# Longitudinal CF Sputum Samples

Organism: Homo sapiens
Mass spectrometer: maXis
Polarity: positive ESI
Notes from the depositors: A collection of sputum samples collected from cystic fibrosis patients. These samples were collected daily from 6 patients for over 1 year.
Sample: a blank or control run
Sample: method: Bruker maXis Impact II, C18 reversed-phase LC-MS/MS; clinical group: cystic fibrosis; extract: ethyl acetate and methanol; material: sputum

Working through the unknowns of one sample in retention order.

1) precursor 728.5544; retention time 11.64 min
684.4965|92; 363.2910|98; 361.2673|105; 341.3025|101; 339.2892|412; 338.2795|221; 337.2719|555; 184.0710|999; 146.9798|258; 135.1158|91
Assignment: Ion C41H79NO7P+, likely [M+H]+ of C41H78NO7P; structure open.
Annotated peaks: 135.1158 C10H15+ | 337.2719 C21H37O3+ | 338.2795 C17H41NO3P+ | 339.2892 C21H39O3+ | 341.3025 C21H41O3+ | 684.4965 C38H71NO7P+

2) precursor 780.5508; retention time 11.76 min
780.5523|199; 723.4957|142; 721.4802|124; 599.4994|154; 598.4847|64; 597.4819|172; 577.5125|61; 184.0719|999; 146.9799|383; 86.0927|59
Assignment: Best ion formula, uncertain: C42H80NNaO8P+. Likely class: Glycerophospholipids.
Annotated peaks: 721.4802 C39H71NaO8P+ | 723.4957 C39H73NaO8P+ | 780.5523 C42H80NNaO8P+ precursor

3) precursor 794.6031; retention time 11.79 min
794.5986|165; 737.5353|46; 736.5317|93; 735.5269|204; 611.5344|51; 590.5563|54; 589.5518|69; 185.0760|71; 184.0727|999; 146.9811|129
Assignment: Ion C46H85NO7P+, likely [M+H]+ of C46H84NO7P; structure open. Likely class: Glycerophospholipids. This scan alone may not settle the call.
Annotated peaks: 589.5518 C39H73O3+ | 735.5269 C43H76O7P+

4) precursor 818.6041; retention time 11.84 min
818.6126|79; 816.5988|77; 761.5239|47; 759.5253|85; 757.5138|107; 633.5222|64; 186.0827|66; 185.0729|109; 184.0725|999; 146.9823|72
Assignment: Tentatively the lipid PC O-40:7 (C48H84NO7P, [M+H]+).
Annotated peaks: 759.5253 C45H76O7P+ | 818.6126 C48H85NO7P+ precursor

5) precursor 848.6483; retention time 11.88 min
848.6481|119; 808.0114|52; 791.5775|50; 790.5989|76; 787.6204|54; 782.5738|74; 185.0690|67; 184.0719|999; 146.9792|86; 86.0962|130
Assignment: Ion C50H91NO7P+, likely [M+H]+ of C50H90NO7P; structure open. This scan alone may not settle the call.
Annotated peaks: 86.0962 C5H12N+ | 848.6481 C50H91NO7P+ precursor

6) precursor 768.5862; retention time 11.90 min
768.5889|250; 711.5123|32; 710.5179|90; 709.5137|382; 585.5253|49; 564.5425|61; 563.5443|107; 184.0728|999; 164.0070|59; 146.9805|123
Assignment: Best ion formula, uncertain: C44H83NO7P+. This scan alone may not settle the call.
Annotated peaks: 585.5253 C39H69O3+ | 709.5137 C41H74O7P+ | 768.5889 C44H83NO7P+ precursor

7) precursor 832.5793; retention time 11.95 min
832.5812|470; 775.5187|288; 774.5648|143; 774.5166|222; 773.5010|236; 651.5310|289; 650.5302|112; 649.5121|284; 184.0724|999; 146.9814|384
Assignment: Tentatively the lipid PC 40:7 (C48H82NO8P, [M+H]+). This scan alone may not settle the call.
Annotated peaks: 775.5187 C45H76O8P+ | 832.5812 C48H83NO8P+ precursor

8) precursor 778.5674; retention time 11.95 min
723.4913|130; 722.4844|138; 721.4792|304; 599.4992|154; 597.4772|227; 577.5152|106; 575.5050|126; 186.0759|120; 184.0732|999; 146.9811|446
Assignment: Best ion formula, uncertain: C45H81NO7P+.
Annotated peaks: 575.5050 C37H67O4+ | 577.5152 C37H69O4+ | 599.4992 C39H67O4+

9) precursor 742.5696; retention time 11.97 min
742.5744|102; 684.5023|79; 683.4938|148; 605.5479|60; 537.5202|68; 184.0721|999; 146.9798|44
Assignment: Likely the lipid PC O-34:3 (C42H80NO7P, [M+H]+).
Annotated peaks: 537.5202 C35H69O3+ | 605.5479 C39H73O4+ | 683.4938 C39H72O7P+ | 742.5744 C42H81NO7P+ precursor

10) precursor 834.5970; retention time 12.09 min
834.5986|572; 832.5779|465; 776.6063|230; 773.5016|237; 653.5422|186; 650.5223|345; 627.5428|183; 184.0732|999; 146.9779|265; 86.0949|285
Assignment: Best ion formula, uncertain: C48H85NO8P+. Likely class: Glycerophospholipids.
Annotated peaks: 86.0949 C5H12N+ | 834.5986 C48H85NO8P+ precursor

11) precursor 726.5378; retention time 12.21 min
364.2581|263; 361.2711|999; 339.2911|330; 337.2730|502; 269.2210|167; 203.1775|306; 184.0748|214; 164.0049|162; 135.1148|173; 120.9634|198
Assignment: Best ion formula, uncertain: C41H77NO7P+. Likely class: Glycerophospholipids.
Annotated peaks: 203.1775 C15H23+ | 337.2730 C21H37O3+ | 361.2711 C23H37O3+ | 364.2581 C18H39NO4P+

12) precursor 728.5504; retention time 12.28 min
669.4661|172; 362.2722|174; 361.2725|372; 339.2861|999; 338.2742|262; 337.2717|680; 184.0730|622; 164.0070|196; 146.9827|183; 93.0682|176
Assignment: Best ion formula, uncertain: C41H79NO7P+. Likely class: Glycerophospholipids. This scan alone may not settle the call.
Annotated peaks: 93.0682 C7H9+ | 146.9827 C4H4O4P+ | 337.2717 C21H37O3+ | 339.2861 C21H39O3+ | 361.2725 C23H37O3+

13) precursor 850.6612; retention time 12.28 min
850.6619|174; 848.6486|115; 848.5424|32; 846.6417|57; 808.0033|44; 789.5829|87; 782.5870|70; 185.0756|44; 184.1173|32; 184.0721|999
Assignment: Ion C50H93NO7P+, likely [M+H]+ of C50H92NO7P; structure open.

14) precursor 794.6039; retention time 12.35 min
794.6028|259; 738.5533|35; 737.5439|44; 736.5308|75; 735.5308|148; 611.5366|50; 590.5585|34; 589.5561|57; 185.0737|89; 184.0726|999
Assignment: Ion C46H85NO7P+, likely [M+H]+ of C46H84NO7P; structure open. Likely class: Glycerophospholipids. This scan alone may not settle the call.
Annotated peaks: 589.5561 C39H73O3+ | 611.5366 C41H71O3+ | 735.5308 C43H76O7P+ | 736.5308 C42H75NO7P+ | 737.5439 C43H78O7P+ | 794.6028 C46H85NO7P+ precursor

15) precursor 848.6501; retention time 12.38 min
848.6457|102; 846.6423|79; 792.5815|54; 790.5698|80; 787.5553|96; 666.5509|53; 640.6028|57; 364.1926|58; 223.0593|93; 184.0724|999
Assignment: Tentatively the lipid PC O-42:6 (C50H90NO7P, [M+H]+).
Annotated peaks: 364.1926 C23H26NO3+ | 640.6028 C43H78NO2+ | 666.5509 C40H77NO4P+ | 790.5698 C46H81NO7P+ | 792.5815 C46H83NO7P+ | 848.6457 C50H91NO7P+ precursor

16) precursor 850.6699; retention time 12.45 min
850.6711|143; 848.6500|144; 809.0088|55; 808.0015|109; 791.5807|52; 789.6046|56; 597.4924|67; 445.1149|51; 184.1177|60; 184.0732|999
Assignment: Tentatively the lipid PC O-42:5 (C50H92NO7P, [M+H]+).

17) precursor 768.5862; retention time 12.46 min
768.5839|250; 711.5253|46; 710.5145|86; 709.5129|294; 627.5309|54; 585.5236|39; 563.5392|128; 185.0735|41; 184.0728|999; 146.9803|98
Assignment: Best ion formula, uncertain: C44H83NO7P+. This scan alone may not settle the call.
Annotated peaks: 563.5392 C37H71O3+ | 627.5309 C41H71O4+ | 709.5129 C41H74O7P+ | 711.5253 C41H76O7P+ | 768.5839 C44H83NO7P+ precursor

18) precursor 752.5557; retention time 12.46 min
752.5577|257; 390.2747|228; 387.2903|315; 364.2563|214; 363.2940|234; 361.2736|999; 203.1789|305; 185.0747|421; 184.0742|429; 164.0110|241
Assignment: Best ion formula, uncertain: C43H79NO7P+. Likely class: Glycerophospholipids.
Annotated peaks: 164.0110 C4H7NO4P+ | 203.1789 C15H23+ | 361.2736 C23H37O3+ | 387.2903 C25H39O3+ | 752.5577 C43H79NO7P+ precursor

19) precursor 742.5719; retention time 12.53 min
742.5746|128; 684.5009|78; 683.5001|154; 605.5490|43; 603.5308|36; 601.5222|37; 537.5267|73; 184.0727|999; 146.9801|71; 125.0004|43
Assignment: Likely the lipid PC O-34:3 (C42H80NO7P, [M+H]+).
Annotated peaks: 125.0004 C2H6O4P+ | 605.5490 C39H73O4+ | 683.5001 C39H72O7P+ | 684.5009 C38H71NO7P+ | 742.5746 C42H81NO7P+ precursor

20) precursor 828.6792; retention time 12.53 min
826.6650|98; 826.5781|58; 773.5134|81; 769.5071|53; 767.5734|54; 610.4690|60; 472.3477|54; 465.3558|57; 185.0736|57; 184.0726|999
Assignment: Ion C48H95NO7P+, likely [M+H]+ of C48H94NO7P; structure open. This scan alone may not settle the call.

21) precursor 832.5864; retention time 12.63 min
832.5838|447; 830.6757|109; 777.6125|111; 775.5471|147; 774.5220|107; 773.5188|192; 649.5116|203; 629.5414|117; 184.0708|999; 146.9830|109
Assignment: Likely the lipid PC 40:6;O (C48H84NO9P, [M+H-H2O]+).
Annotated peaks: 146.9830 C4H4O4P+ | 832.5838 C48H83NO8P+ precursor

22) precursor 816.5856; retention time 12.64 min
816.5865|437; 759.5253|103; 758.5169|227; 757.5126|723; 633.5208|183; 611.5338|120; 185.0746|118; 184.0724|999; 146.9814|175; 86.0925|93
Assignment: Best ion formula, uncertain: C46H84NNaO7P+. Likely class: Glycerophospholipids.
Annotated peaks: 146.9814 C2H5NaO4P+ | 757.5126 C43H75NaO7P+ | 759.5253 C43H77NaO7P+ | 816.5865 C46H84NNaO7P+ precursor

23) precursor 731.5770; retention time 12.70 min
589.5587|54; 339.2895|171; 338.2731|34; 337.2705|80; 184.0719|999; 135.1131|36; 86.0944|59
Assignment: Best ion formula, uncertain: C41H81NO7P+. What was isolated is the M+1 isotope of that ion.

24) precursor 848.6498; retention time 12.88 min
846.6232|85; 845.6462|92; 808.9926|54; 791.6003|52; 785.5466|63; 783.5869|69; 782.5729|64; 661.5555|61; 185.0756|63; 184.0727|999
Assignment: Tentatively the lipid PC O-42:6 (C50H90NO7P, [M+H]+). This scan alone may not settle the call.
Annotated peaks: 661.5555 C38H78O6P+

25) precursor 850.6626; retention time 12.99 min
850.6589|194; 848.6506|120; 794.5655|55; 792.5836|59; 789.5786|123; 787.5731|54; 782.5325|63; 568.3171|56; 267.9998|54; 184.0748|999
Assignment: Likely the lipid PC O-42:5 (C50H92NO7P, [M+H]+).
Annotated peaks: 792.5836 C46H83NO7P+ | 850.6589 C50H93NO7P+ precursor

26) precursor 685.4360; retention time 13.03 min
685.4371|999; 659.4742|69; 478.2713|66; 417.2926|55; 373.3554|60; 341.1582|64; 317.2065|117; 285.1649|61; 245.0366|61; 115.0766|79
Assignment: Best ion formula, uncertain: C42H63NaO4P+. This scan alone may not settle the call.

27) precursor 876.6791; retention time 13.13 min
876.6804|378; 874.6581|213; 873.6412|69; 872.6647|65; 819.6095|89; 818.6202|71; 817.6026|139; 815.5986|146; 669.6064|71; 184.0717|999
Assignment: Tentatively the lipid PC O-44:6 (C52H94NO7P, [M+H]+). This scan alone may not settle the call.
Annotated peaks: 817.6026 C49H86O7P+ | 876.6804 C52H95NO7P+ precursor

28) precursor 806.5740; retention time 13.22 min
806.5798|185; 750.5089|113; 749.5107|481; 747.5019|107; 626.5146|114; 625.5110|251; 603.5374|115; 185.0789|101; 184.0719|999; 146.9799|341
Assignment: Ion C46H81NO8P+, likely [M+H]+ of C46H80NO8P; structure open. Likely class: Glycerophospholipids. This scan alone may not settle the call.
Annotated peaks: 185.0789 C9H13O4+ | 603.5374 C39H71O4+ | 749.5107 C43H74O8P+ | 750.5089 C42H73NO8P+

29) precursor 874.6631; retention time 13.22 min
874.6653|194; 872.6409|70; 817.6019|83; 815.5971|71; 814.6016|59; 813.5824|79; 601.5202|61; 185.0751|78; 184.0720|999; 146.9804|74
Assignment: Tentatively the lipid PC O-44:7 (C52H92NO7P, [M+H]+). This scan alone may not settle the call.
Annotated peaks: 601.5202 C39H69O4+ | 814.6016 C49H85NO6P+ | 815.5971 C49H84O7P+ | 817.6019 C49H86O7P+ | 874.6653 C52H93NO7P+ precursor

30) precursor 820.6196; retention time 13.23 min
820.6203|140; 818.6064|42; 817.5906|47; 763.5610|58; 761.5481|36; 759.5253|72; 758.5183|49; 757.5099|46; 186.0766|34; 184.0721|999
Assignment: Likely the lipid PC O-40:6 (C48H86NO7P, [M+H]+). This scan alone may not settle the call.
Annotated peaks: 763.5610 C45H80O7P+ | 820.6203 C48H87NO7P+ precursor

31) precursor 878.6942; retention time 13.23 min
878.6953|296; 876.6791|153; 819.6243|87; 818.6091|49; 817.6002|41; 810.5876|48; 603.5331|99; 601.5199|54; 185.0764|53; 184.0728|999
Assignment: Ion C52H97NO7P+, likely [M+H]+ of C52H96NO7P; structure open.
Annotated peaks: 601.5199 C39H69O4+ | 603.5331 C39H71O4+ | 819.6243 C49H88O7P+ | 878.6953 C52H97NO7P+ precursor

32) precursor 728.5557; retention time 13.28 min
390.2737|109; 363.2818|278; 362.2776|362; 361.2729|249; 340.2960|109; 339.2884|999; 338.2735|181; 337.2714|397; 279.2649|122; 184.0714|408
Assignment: Likely the lipid PE O-36:3 (C41H78NO7P, [M+H]+).
Annotated peaks: 279.2649 C19H35O+ | 337.2714 C21H37O3+ | 339.2884 C21H39O3+ | 361.2729 C23H37O3+ | 362.2776 C19H41NO3P+ | 390.2737 C20H41NO4P+

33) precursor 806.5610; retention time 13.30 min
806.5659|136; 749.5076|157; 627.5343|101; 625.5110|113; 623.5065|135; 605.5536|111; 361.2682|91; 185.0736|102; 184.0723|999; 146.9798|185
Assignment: Ion C46H81NO8P+, likely [M+H]+ of C46H80NO8P; structure open. Likely class: Glycerophospholipids.
Annotated peaks: 605.5536 C39H73O4+ | 623.5065 C41H67O4+ | 627.5343 C41H71O4+ | 749.5076 C43H74O8P+ | 806.5659 C46H81NO8P+ precursor
